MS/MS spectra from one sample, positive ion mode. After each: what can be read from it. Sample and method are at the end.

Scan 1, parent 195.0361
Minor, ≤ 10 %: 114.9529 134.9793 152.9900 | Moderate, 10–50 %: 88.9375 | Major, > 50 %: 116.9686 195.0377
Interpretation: Reads as inorganic or metal-containing ion. Estimated probability 0.80. Elutes at 186 s.

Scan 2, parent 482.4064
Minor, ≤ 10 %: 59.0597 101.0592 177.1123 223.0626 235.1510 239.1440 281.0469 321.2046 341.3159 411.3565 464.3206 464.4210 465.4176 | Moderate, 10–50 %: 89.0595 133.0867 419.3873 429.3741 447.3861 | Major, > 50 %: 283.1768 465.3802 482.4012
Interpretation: Losses from the precursor: NH3 to 465.3802. Low-mass fragments fit 133.0867 C6H13O3+, 89.0595 C4H9O2+. Often a marker: 133.0867 (polyethylene glycol unit); isomers are possible. Elutes at 182 s.

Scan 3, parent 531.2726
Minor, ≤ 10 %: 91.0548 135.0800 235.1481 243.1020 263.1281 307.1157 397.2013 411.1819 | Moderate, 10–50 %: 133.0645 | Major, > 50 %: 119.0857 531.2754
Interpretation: Ranked ion formulas (unconfirmed): C33H39O6+ (score 0.36, explains 94%). Low-mass fragments fit 119.0857 C9H11+. Elutes at 174 s.

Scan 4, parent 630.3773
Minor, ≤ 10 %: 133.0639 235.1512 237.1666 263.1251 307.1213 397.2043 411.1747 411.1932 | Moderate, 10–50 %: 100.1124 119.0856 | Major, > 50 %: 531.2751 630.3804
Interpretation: Low-mass fragments fit 119.0856 C9H11+, 100.1124 C6H14N+. Elutes at 175 s.

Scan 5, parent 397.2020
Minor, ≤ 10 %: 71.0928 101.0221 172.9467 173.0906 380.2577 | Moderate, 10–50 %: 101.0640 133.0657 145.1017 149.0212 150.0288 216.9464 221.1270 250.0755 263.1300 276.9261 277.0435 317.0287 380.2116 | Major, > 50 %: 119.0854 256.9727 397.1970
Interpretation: Low-mass fragments fit 145.1017 C11H13+, 119.0854 C9H11+. Elutes at 186 s.

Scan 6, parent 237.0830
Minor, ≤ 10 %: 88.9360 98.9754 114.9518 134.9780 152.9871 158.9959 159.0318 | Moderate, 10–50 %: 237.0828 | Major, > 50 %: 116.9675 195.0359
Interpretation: Likely calcium adduct ion: CaC8H21O3S+. Estimated probability 0.93. Elutes at 176 s.

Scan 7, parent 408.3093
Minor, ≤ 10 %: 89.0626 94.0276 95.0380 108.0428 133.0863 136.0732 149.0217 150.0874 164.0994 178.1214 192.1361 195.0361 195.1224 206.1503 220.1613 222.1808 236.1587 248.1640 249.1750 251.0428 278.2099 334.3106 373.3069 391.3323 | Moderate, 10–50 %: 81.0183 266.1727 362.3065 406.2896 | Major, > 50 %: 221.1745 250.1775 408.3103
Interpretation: Ion formula probably C24H42NO4+. This scan alone may not settle the call. Elutes at 186 s.

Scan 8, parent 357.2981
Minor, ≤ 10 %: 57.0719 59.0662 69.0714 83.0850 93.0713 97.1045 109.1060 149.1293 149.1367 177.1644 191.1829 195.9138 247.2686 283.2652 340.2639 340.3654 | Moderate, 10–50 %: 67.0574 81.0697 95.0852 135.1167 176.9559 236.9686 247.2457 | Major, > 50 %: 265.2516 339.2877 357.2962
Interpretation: Losses from the precursor: H2O to 339.2877. Low-mass fragments fit 135.1167 C10H15+, 95.0852 C7H11+, 83.0850 C6H11+, 81.0697 C6H9+. Elutes at 181 s.

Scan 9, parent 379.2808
Minor, ≤ 10 %: 76.0384 81.0705 [C6H9+] 95.0878 109.1034 121.0988 125.0997 145.0983 [C6H13N2O2+] 149.0225 [C8H5O3+] 154.9317 172.9407 195.0354 215.1795 [C16H23+ (loss of C2H16N2O6)] 217.0143 232.9577 233.1854 [C11H25N2O3+ (loss of C7H14O3)] 250.0893 250.9726 256.9695 258.9603 269.2085 275.2590 [C16H35O3+ (loss of C2H4N2O3)] 280.0895 280.2248 308.2198 308.2421 [C15H34NO5+ (loss of C3H5NO)] 318.9751 319.0098 361.3004 361.3111 362.3353 | Moderate, 10–50 %: 214.9530 251.2003 [C16H27O2+ (loss of C2H12N2O4)] 326.2326 [C18H32NO4+ (loss of 2 H2O + NH3)] 344.2451 [C18H34NO5+ (loss of H2O + NH3)] 362.2566 [C18H36NO6+ (loss of NH3)] | Major, > 50 %: 379.2820 [precursor]
Interpretation: C18H39N2O6+; most likely C18H35NO6 as [M+NH4]+. No structure assigned. Estimated probability 0.89. Elutes at 184 s.
Possible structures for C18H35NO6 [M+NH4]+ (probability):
O=C(O)CNC(=O)CCCCCCCC(O)C(O)CCCCCCO (in silico), p=0.17
other, p=0.83

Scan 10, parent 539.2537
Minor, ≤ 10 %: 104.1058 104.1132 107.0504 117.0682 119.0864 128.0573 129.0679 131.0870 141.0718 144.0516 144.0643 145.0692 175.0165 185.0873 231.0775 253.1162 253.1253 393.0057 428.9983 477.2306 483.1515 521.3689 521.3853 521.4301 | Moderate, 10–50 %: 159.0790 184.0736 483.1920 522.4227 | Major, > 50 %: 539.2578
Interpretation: Losses from the precursor: C4H8 to 483.1920. Low-mass fragments fit 107.0504 C7H7O+. Elutes at 182 s.

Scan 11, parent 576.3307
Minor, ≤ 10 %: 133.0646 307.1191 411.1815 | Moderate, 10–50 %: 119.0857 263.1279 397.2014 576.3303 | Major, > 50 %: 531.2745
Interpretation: Ranked ion formulas (unconfirmed): C35H46NO6+ (score 0.18, explains 100%). Losses from the precursor: C2H7N to 531.2745. Low-mass fragments fit 119.0857 C9H11+. Elutes at 174 s.

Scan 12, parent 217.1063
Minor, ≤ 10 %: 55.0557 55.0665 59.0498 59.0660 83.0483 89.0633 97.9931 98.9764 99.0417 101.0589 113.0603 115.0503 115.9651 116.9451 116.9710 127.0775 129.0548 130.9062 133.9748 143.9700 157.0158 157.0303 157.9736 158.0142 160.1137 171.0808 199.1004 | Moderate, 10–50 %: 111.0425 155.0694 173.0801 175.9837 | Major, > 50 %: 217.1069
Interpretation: [M+H]+ of C10H16O5; probably Lactone G (AA-DEG), O=C1CCCCC(=O)OCCOCCO1 or a near isomer. Elutes at 184 s.

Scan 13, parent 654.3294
Minor, ≤ 10 %: 337.0237 393.0858 | Moderate, 10–50 %: 525.1805 [C25H35O8P2+ (loss of C8H19N)] 581.2435 [C29H43O8P2+ (loss of C4H11N)] 654.3331 [precursor] | Major, > 50 %: 637.3052 [C33H51O8P2+ (loss of NH3)]
Interpretation: Ion formula probably C33H54NO8P2+. Estimated probability 0.51. Elutes at 170 s.
Possible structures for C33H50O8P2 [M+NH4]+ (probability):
CC(C)(C)c1ccc(OP2(=O)OCC3(CO2)COP(=O)(Oc2ccc(C(C)(C)C)cc2C(C)(C)C)OC3)c(C(C)(C)C)c1, p=0.38
other, p=0.62

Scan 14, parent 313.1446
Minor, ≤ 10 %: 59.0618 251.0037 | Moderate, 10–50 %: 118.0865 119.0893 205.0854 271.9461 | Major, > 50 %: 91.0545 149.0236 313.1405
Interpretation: Low-mass fragments fit 118.0865 C5H12NO2+, 91.0545 C7H7+. Often a marker: 91.0545 (benzyl or tropylium); isomers are possible. Elutes at 186 s.

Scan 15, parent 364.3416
Minor, ≤ 10 %: 133.0852 | Moderate, 10–50 %: 89.0603 347.3157 [C20H43O4+ (loss of NH3)] 364.3423 [precursor] | Major, > 50 %: 151.0960 [C6H15O4+]
Interpretation: [M+NH4]+ of C20H42O4; probably 2-[2-(2-tetradecoxyethoxy)ethoxy]ethanol, CCCCCCCCCCCCCCOCCOCCOCCO or a near isomer. Likely class: Organooxygen compounds. Estimated probability 0.72. Elutes at 173 s.
Possible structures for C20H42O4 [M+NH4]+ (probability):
2-[2-(2-tetradecoxyethoxy)ethoxy]ethanol, CCCCCCCCCCCCCCOCCOCCOCCO, p=0.72
other, p=0.28

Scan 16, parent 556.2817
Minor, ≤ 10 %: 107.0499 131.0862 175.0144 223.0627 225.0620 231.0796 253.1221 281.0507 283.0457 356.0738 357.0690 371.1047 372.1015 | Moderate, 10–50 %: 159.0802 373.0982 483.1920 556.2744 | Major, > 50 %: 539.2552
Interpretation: Ranked ion formulas (unconfirmed): C30H42N3O5S+ (score 0.14, explains 97%). Losses from the precursor: NH3 to 539.2552. Elutes at 182 s.

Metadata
Organism: Homo sapiens
Treatment: before aromatase inhibitor therapy
Material: serum
Time: baseline
Clinical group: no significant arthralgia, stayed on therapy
Method: positive mode
Study: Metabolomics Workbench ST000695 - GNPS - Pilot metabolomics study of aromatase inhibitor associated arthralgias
